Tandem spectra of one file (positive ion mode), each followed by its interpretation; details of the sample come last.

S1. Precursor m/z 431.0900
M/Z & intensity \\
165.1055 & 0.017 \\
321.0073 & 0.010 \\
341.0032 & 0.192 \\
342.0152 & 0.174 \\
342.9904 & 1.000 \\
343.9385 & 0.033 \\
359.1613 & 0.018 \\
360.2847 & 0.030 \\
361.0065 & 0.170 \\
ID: Likely inorganic or metal-containing ion. This scan alone may not settle the call. Confidence 0.77. RT 16.3 min.

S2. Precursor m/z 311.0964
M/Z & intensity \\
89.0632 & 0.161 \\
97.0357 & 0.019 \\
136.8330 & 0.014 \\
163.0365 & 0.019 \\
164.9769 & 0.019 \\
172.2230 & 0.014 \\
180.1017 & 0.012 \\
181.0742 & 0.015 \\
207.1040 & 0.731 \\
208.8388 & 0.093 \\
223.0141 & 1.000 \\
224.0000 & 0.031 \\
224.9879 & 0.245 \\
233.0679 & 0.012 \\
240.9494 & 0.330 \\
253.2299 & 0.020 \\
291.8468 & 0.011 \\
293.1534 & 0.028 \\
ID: Likely siloxane background ion. This scan alone may not settle the call. Confidence 0.93. RT 16.5 min.

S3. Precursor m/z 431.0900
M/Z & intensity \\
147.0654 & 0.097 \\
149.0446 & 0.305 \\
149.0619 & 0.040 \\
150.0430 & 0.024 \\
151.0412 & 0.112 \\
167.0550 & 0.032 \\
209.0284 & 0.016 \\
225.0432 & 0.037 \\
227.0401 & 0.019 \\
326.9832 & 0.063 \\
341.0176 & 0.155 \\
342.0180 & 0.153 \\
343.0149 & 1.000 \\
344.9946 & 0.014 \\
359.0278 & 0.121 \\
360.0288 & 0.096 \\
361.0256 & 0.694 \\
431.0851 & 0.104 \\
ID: Likely inorganic or metal-containing ion. This scan alone may not settle the call. Confidence 0.76. RT 16.3 min.

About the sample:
Organism: Homo sapiens
Mass spectrometer: LTQ Velos ETD
Preparation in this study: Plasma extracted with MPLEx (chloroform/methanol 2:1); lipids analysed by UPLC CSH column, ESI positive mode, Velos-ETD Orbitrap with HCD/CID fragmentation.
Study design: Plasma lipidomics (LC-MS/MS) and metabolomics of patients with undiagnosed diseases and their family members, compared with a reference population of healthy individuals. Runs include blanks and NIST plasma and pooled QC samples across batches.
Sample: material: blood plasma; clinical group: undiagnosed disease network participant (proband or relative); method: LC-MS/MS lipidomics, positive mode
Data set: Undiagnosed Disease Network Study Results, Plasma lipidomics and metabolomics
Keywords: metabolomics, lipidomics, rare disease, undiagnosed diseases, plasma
